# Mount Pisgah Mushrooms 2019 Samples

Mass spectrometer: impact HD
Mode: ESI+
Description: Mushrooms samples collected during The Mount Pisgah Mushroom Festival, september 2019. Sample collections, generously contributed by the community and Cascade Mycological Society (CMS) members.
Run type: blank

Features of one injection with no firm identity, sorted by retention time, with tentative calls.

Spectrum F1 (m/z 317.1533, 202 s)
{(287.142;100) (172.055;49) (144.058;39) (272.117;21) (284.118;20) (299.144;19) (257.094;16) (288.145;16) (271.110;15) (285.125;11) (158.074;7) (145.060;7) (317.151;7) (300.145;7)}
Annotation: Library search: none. No formula scored well. Neutral losses: CH2O to 287.142, C2H6O to 271.110.

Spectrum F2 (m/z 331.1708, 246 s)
{(299.142;100) [C22H19O+ loss of CH4O] (284.118;39) (283.107;11) (300.142;9) (285.123;8) (269.098;6) (298.133;5) (286.126;4) (271.111;4) (100.964;4) (331.174;4) (168.063;4) (301.159;3) (270.098;3)}
Annotation: Tentative composition C23H23O2+.

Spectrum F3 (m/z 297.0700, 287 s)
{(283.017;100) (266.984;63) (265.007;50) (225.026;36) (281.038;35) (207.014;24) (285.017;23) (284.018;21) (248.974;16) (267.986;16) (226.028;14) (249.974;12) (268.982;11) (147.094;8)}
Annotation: Likely metal adduct ion.

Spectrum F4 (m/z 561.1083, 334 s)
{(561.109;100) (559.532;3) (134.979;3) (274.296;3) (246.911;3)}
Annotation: Likely inorganic or metal-containing ion.

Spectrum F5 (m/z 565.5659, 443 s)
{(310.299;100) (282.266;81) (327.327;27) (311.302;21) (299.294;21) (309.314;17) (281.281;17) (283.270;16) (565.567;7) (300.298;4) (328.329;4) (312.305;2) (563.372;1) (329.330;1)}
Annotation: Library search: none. Formula candidates: C36H73N2O2+ (score 0.16, explains 63%).

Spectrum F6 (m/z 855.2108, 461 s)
{(855.212;100) [C42H40NaO18+ (precursor)] (355.059;9) (359.021;5) [C11H12NaO12+] (356.063;5) (357.058;4) [C16H14NaO8+] (299.048;3) (284.996;2) (372.091;2) (373.089;2) [C17H18NaO8+] (371.094;2) [C14H20NaO10+] (431.090;2) (223.048;2) (358.057;2) (300.052;2)}
Annotation: Tentative composition C42H40NaO18+.

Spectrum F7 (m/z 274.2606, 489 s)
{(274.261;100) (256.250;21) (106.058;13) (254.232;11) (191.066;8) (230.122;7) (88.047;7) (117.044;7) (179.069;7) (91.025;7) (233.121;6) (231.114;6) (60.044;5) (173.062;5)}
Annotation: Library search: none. No formula scored well. Neutral losses: H2O to 256.250.

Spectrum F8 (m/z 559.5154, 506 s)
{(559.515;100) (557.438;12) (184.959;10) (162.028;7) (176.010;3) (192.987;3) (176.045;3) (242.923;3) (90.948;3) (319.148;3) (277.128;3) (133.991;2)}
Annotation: Likely inorganic or metal-containing ion. This scan alone may not settle the call.

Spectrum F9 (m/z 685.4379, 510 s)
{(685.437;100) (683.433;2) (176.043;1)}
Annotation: Composition C42H63NaO4P+; not identified further. This ion alone may not settle the call.

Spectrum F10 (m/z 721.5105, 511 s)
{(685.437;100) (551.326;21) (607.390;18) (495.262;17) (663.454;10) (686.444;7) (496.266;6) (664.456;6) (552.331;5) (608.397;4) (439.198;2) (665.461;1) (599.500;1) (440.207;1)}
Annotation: Tentative composition C44H70N2O4P+. This ion alone may not settle the call. Some main peaks are unassigned, so the spectrum may be mixed.

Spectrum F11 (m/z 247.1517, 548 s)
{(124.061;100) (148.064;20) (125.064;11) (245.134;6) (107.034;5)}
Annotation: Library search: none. No formula scored well.

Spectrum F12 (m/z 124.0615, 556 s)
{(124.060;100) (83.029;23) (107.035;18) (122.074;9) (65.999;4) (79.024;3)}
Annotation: Tentative composition C3H10NO4+. This scan alone may not settle the call.

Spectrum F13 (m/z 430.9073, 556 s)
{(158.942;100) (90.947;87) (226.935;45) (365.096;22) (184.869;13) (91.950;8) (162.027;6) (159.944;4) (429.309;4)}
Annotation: Likely inorganic or metal-containing ion.

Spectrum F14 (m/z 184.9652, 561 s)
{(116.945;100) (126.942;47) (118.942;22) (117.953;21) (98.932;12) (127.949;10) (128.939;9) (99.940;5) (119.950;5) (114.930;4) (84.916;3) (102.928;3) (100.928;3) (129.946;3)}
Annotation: Likely inorganic or metal-containing ion.
